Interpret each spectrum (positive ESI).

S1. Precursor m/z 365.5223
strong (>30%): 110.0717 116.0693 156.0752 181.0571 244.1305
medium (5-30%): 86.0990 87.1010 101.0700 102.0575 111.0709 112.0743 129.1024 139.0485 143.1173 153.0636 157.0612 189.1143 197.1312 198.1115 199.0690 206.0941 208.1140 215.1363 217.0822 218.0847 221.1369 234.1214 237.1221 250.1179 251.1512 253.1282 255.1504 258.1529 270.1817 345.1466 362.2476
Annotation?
Small ions: 116.0693 C5H10NO2+, 101.0700 C4H9N2O+. No confident formula. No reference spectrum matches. Retention time: 2.7 min.

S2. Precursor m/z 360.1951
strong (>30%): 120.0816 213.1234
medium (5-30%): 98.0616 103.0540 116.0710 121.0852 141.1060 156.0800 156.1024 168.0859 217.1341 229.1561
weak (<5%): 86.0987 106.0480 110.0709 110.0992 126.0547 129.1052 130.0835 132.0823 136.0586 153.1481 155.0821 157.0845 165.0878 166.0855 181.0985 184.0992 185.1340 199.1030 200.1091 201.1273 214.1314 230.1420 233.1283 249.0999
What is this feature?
[M+H]+ of C19H25N3O4; probably Phe-Pro-Pro, NC(Cc1ccccc1)C(=O)N1CCCC1C(=O)N1CCCC1C(=O)O or a near isomer. Class: Polypeptides. Retention time: 3.0 min.
Structure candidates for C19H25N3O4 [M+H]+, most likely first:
  Phe-Pro-Pro, NC(Cc1ccccc1)C(=O)N1CCCC1C(=O)N1CCCC1C(=O)O, p=0.72
  not listed, p=0.28

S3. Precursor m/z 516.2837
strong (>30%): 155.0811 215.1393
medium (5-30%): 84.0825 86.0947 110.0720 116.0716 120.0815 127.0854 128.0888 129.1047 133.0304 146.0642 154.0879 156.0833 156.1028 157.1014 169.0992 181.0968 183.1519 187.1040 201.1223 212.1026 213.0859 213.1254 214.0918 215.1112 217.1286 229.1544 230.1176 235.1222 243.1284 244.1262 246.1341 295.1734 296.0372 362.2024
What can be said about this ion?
Small ions: 154.0879 C8H12NO2+, 116.0716 C5H10NO2+, 86.0947 C5H12N+, 84.0825 C5H10N+. Commonly read as 86.0947 (leucine or isoleucine immonium), though other structures fit. No confident formula. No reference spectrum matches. Retention time: 3.5 min.

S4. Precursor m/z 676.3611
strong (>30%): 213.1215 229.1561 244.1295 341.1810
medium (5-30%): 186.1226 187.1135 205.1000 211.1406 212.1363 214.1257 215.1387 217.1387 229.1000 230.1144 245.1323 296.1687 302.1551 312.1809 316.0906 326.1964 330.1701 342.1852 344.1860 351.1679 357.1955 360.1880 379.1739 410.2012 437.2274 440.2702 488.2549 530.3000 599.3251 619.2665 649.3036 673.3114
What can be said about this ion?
Ion formula probably C35H51N5NaO7+. Another ion of the same compound would help confirm this. Retention time: 3.9 min.

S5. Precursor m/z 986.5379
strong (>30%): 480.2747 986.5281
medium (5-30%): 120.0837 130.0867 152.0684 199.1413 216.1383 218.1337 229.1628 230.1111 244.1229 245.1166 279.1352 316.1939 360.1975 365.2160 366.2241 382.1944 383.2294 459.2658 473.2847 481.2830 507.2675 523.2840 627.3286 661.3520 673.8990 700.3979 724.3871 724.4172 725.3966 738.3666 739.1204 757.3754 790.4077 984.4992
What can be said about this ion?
Ion formula probably C51H72N9O11+. Retention time: 4.1 min.
Structure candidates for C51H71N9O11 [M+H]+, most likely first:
  CCC(C)C(NC(=O)C1CCCN1C(=O)CNC(=O)C1CCCN1C(=O)C(Cc1ccccc1)NC(=O)C1CCCN1C(=O)C(Cc1ccc(O)cc1)NC(=O)C(N)C(C)C)C(=O)N1CCCC1C(=O)O, p=0.14
  not listed, p=0.86

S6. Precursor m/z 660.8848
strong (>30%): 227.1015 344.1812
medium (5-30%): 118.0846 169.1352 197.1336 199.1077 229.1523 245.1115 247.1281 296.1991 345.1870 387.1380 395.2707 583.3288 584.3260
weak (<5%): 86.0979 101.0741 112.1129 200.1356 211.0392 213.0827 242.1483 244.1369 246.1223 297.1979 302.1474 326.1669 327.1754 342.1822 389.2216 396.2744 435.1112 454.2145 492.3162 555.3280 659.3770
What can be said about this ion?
Small ions: 169.1352 C9H17N2O+, 118.0846 C5H12NO2+. No confident formula. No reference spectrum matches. Retention time: 4.3 min.

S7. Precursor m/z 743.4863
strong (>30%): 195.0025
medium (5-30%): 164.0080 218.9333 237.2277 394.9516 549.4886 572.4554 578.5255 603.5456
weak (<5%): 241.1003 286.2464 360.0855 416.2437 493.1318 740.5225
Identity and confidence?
Ion formula probably C38H73NaO10P+. Retention time: 9.5 min.

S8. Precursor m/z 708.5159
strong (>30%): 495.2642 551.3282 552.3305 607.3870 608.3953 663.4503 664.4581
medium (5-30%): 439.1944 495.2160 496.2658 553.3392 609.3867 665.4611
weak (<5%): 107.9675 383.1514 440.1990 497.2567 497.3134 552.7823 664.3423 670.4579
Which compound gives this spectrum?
Candidate ion formulas, none certain: C37H75NO9P+, score 0.23. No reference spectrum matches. Retention time: 12.4 min.

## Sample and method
MS platform: maXis
Sample: setting: bioreactor; time: 12 h; treatment: Cholic acid
Data set: Bile Acid Bioreactor Samples
Accession: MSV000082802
